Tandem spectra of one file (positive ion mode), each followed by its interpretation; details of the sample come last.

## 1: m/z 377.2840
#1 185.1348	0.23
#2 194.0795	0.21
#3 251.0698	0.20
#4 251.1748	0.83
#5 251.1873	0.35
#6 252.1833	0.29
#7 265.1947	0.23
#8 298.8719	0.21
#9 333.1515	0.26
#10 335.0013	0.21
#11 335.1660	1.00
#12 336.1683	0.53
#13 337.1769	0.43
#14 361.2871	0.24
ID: Tentative composition C27H37O+. Retention 2.6 min.

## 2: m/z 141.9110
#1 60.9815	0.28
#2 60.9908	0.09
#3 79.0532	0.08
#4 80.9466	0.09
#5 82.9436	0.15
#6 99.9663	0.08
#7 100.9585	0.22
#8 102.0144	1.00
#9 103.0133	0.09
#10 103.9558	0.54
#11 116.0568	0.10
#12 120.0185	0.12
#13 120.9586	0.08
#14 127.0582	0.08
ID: Likely inorganic or metal-containing ion. Retention 2.6 min.

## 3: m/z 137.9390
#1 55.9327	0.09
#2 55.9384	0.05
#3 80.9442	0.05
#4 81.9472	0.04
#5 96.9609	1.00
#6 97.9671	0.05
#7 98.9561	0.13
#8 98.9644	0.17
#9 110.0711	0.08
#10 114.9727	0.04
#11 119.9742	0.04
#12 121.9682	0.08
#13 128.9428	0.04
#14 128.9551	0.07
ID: Likely inorganic or metal-containing ion. Retention 2.6 min.

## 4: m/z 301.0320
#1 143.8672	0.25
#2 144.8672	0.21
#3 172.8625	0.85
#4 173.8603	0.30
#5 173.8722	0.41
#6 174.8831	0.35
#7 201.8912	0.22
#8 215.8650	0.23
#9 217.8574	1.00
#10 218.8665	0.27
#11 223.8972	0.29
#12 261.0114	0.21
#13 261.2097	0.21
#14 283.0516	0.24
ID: Likely inorganic or metal-containing ion. Retention 2.7 min.

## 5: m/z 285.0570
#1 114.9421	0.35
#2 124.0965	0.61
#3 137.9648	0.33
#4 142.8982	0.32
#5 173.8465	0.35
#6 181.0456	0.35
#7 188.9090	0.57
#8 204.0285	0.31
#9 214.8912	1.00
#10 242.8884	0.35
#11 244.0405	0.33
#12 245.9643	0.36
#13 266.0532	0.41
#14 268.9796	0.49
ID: Likely inorganic or metal-containing ion. Retention 2.7 min.

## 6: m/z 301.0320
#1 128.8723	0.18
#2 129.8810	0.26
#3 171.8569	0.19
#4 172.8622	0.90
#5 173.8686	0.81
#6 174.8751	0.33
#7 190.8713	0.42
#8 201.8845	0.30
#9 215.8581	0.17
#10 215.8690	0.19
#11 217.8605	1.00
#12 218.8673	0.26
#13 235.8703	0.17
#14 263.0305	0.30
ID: Likely inorganic or metal-containing ion. Retention 2.7 min.

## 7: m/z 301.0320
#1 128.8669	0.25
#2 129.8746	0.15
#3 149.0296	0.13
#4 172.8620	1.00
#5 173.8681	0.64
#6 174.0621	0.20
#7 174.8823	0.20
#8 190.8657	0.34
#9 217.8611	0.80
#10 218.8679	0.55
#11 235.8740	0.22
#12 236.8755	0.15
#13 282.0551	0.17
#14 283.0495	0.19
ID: Likely inorganic or metal-containing ion. Retention 2.7 min.

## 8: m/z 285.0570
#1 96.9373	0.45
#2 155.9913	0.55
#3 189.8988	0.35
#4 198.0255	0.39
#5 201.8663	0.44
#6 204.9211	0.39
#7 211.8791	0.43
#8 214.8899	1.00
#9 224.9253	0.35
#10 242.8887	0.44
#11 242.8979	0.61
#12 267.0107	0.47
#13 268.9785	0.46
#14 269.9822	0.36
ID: Likely inorganic or metal-containing ion. Retention 2.7 min.

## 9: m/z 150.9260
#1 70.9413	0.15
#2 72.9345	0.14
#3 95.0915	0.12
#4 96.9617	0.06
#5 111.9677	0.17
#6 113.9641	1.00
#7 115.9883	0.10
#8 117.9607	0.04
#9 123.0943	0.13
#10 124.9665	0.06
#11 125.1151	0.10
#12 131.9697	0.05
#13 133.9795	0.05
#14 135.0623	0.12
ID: Likely inorganic or metal-containing ion. Retention 2.7 min.

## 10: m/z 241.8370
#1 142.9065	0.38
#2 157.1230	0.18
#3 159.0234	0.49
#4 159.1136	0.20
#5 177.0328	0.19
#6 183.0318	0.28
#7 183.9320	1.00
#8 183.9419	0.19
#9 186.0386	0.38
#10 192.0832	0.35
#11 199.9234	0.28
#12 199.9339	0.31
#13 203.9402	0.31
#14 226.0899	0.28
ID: No confident match or formula. Retention 2.7 min.

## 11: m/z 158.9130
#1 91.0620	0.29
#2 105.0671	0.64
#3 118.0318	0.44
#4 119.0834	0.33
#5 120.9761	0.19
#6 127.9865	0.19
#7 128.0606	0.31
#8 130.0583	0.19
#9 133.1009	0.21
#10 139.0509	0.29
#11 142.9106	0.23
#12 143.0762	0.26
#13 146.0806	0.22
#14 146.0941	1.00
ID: No confident match or formula. Retention 2.8 min.

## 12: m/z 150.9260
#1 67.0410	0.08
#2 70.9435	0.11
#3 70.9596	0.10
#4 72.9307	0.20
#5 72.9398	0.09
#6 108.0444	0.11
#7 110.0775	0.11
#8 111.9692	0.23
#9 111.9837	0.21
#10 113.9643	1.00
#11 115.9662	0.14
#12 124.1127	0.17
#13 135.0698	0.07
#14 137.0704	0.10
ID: Not annotated. Retention 2.8 min.

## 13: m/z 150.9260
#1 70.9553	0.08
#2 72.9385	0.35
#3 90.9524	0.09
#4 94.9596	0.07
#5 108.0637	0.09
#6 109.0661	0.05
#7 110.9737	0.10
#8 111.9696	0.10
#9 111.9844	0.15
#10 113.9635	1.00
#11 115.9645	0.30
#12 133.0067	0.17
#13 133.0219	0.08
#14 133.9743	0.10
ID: Likely inorganic or metal-containing ion. Retention 2.8 min.

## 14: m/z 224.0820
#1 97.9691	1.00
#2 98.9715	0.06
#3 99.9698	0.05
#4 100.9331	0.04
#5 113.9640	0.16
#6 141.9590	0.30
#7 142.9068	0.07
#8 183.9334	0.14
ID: Likely inorganic or metal-containing ion. Retention 2.8 min.

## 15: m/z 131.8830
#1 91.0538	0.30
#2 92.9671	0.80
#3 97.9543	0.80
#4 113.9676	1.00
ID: Likely inorganic or metal-containing ion. Retention 2.8 min.

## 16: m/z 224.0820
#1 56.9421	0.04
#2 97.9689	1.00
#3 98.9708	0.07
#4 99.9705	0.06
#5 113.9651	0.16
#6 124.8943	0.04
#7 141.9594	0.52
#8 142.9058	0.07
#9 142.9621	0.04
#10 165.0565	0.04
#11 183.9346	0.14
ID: Likely inorganic or metal-containing ion. Retention 2.8 min.

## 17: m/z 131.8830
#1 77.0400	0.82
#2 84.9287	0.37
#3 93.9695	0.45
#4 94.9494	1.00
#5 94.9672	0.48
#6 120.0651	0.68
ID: Likely inorganic or metal-containing ion. Retention 2.8 min.

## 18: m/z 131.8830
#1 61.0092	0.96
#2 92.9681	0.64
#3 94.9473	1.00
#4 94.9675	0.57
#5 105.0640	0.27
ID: Likely inorganic or metal-containing ion. Retention 2.8 min.

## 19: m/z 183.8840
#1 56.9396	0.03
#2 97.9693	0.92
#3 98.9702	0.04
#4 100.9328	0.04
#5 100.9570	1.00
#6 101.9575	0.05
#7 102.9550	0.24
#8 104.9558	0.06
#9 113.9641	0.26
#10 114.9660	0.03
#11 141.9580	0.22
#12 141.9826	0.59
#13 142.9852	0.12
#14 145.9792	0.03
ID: Likely inorganic or metal-containing ion. Retention 2.8 min.

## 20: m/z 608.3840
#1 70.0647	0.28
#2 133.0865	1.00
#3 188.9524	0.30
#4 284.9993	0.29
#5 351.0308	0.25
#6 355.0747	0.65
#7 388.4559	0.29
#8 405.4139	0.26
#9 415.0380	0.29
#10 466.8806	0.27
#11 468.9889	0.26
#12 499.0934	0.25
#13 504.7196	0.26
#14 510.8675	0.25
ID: Unassigned. Retention 2.8 min.

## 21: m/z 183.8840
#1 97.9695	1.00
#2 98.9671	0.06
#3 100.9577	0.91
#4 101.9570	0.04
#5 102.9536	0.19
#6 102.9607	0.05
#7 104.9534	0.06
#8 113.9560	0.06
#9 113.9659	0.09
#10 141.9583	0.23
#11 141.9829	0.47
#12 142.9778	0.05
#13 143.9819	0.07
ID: Likely inorganic or metal-containing ion. Retention 2.9 min.

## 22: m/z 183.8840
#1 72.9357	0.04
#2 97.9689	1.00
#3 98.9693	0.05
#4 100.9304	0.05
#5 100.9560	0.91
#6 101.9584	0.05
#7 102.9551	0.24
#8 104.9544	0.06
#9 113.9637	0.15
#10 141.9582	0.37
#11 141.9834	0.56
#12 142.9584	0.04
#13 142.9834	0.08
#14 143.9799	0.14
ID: Likely inorganic or metal-containing ion. Retention 2.9 min.

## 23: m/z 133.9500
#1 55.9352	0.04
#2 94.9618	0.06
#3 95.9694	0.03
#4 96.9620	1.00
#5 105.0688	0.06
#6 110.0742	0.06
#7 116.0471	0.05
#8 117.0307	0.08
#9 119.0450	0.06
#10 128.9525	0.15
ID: Likely inorganic or metal-containing ion. Retention 2.9 min.

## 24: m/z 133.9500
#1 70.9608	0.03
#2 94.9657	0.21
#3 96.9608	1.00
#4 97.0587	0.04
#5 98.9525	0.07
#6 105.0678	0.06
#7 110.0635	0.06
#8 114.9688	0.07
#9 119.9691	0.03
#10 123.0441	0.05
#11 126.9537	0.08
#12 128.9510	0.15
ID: Likely inorganic or metal-containing ion. Retention 2.9 min.

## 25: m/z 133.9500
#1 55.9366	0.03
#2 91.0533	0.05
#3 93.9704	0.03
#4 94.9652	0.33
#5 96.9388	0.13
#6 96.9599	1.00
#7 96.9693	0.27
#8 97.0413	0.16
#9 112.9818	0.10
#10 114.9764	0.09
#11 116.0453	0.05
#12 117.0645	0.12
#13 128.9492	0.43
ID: Likely inorganic or metal-containing ion. Retention 2.9 min.

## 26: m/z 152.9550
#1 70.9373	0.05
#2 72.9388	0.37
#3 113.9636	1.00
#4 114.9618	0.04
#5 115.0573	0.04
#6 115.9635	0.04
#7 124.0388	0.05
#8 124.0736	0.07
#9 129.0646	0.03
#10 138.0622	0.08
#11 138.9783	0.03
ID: Likely inorganic or metal-containing ion. Retention 3.0 min.

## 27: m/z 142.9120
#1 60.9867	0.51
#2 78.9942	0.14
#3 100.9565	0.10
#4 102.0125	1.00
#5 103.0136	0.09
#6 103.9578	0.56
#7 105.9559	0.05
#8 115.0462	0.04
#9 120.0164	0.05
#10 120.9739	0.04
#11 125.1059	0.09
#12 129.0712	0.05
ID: Likely inorganic or metal-containing ion. A better scan would help confirm this. Retention 3.0 min.

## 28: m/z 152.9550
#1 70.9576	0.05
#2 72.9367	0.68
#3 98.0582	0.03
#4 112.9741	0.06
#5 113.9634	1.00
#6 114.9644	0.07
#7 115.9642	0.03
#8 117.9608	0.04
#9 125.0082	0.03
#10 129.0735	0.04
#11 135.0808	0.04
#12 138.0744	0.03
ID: Likely inorganic or metal-containing ion. Retention 3.0 min.

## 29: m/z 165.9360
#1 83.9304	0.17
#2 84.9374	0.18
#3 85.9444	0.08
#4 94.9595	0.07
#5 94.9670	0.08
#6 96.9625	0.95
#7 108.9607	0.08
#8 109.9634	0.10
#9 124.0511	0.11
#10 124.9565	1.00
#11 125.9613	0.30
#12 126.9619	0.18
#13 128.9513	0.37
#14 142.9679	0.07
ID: Likely inorganic or metal-containing ion. Retention 3.0 min.

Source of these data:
Acquired on: Xevo TQ MS
This injection: run type: blank
Title: L psaliote H35 pure compared on three substrates
